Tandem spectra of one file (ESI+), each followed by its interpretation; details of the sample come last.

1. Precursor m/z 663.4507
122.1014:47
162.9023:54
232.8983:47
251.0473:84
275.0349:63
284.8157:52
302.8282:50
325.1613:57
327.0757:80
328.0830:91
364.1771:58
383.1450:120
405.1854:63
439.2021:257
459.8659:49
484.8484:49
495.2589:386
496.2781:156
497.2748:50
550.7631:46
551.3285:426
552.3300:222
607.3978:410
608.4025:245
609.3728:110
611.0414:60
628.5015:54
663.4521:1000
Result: Tentatively Tris(2,4-di-tert-butylphenyl)phosphate, CC(C)(C)c1ccc(OP(=O)(Oc2ccc(C(C)(C)C)cc2C(C)(C)C)Oc2ccc(C(C)(C)C)cc2C(C)(C)C)c(C(C)(C)C)c1 or a related isomer (C42H63O4P, [M+H]+). Class: Organic phosphoric acids and derivatives. Observed at 6.2 min.
Ranked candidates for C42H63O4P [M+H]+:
  43% Tris(2,4-di-tert-butylphenyl)phosphate, CC(C)(C)c1ccc(OP(=O)(Oc2ccc(C(C)(C)C)cc2C(C)(C)C)Oc2ccc(C(C)(C)C)cc2C(C)(C)C)c(C(C)(C)C)c1
  4% tris(2,6-ditert-butylphenyl) phosphate, CC(C)(C)c1cccc(C(C)(C)C)c1OP(=O)(Oc1c(C(C)(C)C)cccc1C(C)(C)C)Oc1c(C(C)(C)C)cccc1C(C)(C)C
  53% not listed
Annotated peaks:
  m/z 325.1613 C24H21O+
  m/z 327.0757 C18H16O4P+
  m/z 383.1450 C22H24O4P+
  m/z 439.2021 C26H32O4P+
  m/z 551.3285 C34H48O4P+ loss of C8H16
  m/z 607.3978 C38H56O4P+ loss of C4H8
  m/z 663.4521 C42H64O4P+ (precursor)

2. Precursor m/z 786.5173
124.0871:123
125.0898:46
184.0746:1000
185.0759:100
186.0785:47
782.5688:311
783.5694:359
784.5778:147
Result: Ion C42H77NO10P+, likely [M+H]+ of C42H76NO10P; structure open. Observed at 6.3 min.

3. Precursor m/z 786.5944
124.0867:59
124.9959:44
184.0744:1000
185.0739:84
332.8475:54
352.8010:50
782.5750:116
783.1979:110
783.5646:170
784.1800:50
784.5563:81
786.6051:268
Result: Tentative composition C44H85NO8P+. Class: Glycerophospholipids. Observed at 6.4 min.

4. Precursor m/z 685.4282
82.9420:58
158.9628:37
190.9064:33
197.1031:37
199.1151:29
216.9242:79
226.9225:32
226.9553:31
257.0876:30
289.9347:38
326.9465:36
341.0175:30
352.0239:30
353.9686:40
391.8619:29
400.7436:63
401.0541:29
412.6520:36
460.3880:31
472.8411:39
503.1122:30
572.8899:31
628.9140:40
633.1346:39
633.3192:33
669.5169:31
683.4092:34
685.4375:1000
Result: Reads as siloxane background ion. This scan alone may not settle the call. Observed at 7.2 min.

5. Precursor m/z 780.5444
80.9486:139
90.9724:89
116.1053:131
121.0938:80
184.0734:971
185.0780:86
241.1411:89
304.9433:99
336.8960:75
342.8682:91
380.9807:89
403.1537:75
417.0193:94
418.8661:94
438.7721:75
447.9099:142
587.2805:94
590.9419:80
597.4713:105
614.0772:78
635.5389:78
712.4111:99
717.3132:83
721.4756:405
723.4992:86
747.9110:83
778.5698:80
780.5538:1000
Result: Tentative composition C44H79NO8P+. This scan alone may not settle the call. Observed at 7.1 min.
Annotated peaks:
  m/z 116.1053 C6H14NO+
  m/z 184.0734 C5H15NO4P+
  m/z 241.1411 C13H21O4+
  m/z 721.4756 C41H70O8P+ loss of C3H9N
  m/z 723.4992 C41H72O8P+ loss of C3H7N
  m/z 780.5538 C44H79NO8P+ (precursor)

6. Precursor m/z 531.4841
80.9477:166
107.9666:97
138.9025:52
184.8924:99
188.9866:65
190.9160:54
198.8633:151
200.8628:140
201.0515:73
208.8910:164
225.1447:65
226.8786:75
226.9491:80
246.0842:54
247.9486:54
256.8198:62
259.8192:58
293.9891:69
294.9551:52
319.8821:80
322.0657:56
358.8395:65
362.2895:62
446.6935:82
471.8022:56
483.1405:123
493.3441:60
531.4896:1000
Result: Composition C32H64N2NaO2+; not identified further. Another ion of the same compound would help confirm this. Observed at 7.1 min.

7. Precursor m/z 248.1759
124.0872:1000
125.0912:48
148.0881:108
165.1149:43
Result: Tentative composition C16H23O2+. The selected precursor is its M+1 isotope peak. Observed at 6.5 min.

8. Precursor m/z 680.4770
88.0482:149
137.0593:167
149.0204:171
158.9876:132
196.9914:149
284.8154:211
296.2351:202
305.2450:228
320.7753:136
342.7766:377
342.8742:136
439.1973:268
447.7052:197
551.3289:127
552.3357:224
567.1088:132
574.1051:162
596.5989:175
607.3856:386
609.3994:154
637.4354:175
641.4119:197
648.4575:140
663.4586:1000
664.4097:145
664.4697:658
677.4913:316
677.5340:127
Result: Tentative composition C42H67NO4P+. This scan alone may not settle the call. Some main peaks are unassigned, so the spectrum may be mixed. Observed at 6.2 min.

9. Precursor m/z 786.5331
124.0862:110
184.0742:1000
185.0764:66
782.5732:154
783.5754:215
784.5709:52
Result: Ion C42H77NO10P+, likely [M+H]+ of C42H76NO10P; structure open. Class: Glycerophospholipids. Observed at 6.3 min.

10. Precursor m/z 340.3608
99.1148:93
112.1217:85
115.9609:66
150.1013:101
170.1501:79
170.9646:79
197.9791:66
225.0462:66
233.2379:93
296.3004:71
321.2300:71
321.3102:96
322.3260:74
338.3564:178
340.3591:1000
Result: Tentative composition C22H46NO+. This scan alone may not settle the call. Observed at 6.3 min.

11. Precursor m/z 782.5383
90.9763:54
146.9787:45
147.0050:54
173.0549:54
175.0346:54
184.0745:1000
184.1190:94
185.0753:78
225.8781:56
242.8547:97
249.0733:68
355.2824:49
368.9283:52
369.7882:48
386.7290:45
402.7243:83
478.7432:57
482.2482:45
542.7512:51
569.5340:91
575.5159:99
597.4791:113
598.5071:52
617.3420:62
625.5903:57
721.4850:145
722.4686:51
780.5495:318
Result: Tentative composition C43H77NO9P+. Observed at 6.7 min.
Annotated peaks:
  m/z 147.0050 CH8O6P+
  m/z 175.0346 C3H12O6P+
  m/z 355.2824 C21H39O4+
  m/z 482.2482 C21H41NO9P+
  m/z 569.5340 C39H69O2+
  m/z 721.4850 C41H70O8P+ loss of C2H7NO
  m/z 722.4686 C40H69NO8P+ loss of C3H8O

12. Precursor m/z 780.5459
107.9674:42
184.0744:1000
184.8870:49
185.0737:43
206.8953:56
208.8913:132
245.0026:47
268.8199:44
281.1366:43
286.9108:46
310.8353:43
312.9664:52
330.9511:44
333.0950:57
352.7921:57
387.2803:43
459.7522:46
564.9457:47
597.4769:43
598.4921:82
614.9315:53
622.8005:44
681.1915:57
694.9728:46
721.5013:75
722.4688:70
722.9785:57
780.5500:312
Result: Likely the lipid PC 36:5 (C44H78NO8P, [M+H]+). This scan alone may not settle the call. Observed at 6.6 min.
Annotated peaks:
  m/z 281.1366 C15H21O5+
  m/z 722.4688 C40H69NO8P+ loss of C4H10
  m/z 780.5500 C44H79NO8P+ (precursor)

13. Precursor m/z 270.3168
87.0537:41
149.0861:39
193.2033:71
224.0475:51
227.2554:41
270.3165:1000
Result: Tentative composition C18H40N+. Observed at 6.5 min.

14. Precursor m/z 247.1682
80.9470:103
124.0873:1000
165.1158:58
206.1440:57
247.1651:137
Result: Tentative composition C16H23O2+. Observed at 6.6 min.

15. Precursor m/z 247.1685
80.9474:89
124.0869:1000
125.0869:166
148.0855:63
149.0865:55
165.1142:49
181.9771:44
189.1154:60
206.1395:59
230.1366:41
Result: Composition C12H19N6+; not identified further. This scan alone may not settle the call. Observed at 7.1 min.
Annotated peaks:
  m/z 124.0869 C6H10N3+ loss of C6H9N3
  m/z 148.0855 C8H10N3+ loss of C4H9N3
  m/z 165.1142 C8H13N4+ loss of C4H6N2
  m/z 189.1154 C10H13N4+ loss of C2H6N2
  m/z 206.1395 C10H16N5+ loss of C2H3N

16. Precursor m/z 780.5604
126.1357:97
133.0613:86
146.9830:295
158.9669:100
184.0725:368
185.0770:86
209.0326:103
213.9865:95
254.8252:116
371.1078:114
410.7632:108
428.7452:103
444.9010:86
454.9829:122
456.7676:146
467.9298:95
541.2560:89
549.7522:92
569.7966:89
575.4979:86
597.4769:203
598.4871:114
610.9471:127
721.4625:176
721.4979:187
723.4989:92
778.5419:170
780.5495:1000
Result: Tentative composition C44H79NO8P+. This scan alone may not settle the call. Observed at 6.9 min.

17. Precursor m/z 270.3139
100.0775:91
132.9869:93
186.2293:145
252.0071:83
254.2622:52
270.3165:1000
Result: Tentative composition C18H40N+. This scan alone may not settle the call. Observed at 6.7 min.

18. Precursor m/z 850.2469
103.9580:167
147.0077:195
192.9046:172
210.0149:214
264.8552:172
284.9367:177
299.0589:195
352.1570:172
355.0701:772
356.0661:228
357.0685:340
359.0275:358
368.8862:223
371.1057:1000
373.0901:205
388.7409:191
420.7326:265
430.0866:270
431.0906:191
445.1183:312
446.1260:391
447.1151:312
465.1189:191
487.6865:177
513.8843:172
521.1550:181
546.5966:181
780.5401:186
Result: Reads as siloxane background ion. This scan alone may not settle the call. Observed at 6.8 min.

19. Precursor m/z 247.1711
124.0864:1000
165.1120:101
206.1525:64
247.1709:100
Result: Tentative composition C16H23O2+. Observed at 7.0 min.

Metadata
Organism or sample type: Homo sapiens
Mass spectrometer: maXis
Preparation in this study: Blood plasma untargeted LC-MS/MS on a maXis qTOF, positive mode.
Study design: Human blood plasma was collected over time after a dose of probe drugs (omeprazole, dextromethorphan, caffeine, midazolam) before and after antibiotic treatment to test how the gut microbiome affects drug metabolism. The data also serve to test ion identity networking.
Material: blood plasma
Time: 030 min after dosing
Treatment: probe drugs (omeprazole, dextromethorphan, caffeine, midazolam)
Clinical group: before antibiotics
Method: LC-MS/MS positive mode maXis
Dataset: INN - Drug Metabolism Blood
